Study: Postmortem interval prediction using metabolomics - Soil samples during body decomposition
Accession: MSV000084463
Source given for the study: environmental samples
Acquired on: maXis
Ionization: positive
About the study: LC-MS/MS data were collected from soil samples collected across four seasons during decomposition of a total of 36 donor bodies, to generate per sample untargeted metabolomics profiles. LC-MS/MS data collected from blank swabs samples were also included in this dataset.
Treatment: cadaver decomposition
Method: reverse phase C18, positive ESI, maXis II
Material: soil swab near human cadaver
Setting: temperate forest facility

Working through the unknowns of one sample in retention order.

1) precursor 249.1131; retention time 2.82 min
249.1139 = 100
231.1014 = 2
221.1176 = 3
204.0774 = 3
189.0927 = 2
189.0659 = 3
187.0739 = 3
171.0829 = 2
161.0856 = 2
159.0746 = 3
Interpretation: Tentative composition C14H17O4+. A better scan would help confirm this.

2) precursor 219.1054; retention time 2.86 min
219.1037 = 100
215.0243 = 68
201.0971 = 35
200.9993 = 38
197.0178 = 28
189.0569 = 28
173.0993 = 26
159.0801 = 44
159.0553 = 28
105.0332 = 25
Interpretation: Neutral losses: H2O to 201.0971, CH2O2 to 173.0993.

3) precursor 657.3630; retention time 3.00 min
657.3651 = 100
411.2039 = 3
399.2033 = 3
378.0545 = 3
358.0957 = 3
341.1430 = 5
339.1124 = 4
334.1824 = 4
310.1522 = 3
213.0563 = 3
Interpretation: Tentative composition C28H58NaO15+. This ion alone may not settle the call.

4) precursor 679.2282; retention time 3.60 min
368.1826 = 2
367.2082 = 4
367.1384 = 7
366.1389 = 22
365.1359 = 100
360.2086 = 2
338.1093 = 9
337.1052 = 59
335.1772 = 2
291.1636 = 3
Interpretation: Tentative formulas, best first: C26H39N4O17+ (score 0.12, explains 100%).

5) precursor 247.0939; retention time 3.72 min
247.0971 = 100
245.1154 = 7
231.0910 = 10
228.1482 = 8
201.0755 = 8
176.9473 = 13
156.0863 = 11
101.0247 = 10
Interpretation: Tentative composition C12H16NaO4+. This ion alone may not settle the call.

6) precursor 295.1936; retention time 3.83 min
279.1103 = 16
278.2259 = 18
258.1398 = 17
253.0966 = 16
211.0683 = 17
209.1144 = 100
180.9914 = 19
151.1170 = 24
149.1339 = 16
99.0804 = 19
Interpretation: By mass alone: 149.1339 C11H17+.

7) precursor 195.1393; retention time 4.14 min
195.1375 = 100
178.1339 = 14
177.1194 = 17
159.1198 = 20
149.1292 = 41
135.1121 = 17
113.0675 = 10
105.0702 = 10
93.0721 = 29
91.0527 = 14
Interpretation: The ion is C12H19O2+. A better scan would help confirm this.

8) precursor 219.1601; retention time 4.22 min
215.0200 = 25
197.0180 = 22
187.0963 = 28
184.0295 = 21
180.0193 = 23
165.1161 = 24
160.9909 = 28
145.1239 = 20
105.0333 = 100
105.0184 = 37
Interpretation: Tentative formulas, best first: C11H23O4+ (score 0.12, explains 30%). By mass alone: 145.1239 C8H17O2+.

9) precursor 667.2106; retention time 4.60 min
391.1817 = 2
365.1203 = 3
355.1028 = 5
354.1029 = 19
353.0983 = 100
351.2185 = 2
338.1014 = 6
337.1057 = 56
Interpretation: Tentative formulas, best first: C27H39O19+ (score 0.22, explains 86%).

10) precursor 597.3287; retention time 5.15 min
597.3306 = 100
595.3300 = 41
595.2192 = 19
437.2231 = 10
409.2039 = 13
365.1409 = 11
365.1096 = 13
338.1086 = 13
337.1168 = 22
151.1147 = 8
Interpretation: Tentative composition C29H50NaO11+. This ion alone may not settle the call.

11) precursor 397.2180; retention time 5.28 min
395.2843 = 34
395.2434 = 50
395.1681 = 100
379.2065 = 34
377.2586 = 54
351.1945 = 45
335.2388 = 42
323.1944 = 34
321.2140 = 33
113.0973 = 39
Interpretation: Neutral losses: H2O to 379.2065.

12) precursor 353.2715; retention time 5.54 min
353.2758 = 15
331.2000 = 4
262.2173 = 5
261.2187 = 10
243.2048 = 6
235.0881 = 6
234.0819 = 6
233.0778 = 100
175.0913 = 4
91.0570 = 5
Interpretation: Tentative composition C21H37O4+. A better scan would help confirm this.

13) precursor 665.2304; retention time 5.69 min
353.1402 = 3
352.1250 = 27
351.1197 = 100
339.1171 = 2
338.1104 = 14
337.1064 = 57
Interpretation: Tentative formulas, best first: C28H41O18+ (score 0.12, explains 93%).

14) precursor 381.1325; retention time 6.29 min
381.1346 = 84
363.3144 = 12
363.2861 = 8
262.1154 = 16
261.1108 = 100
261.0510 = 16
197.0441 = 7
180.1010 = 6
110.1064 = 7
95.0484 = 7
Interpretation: Tentative composition C20H22NaO6+. A better scan would help confirm this.
Peak assignments: 261.0510 = C15H10NaO3+ | 381.1346 = precursor

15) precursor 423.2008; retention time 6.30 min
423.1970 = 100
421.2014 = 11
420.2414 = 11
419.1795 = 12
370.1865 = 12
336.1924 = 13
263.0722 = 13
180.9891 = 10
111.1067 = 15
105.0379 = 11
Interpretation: Tentative composition C20H32NaO8+. This ion alone may not settle the call.
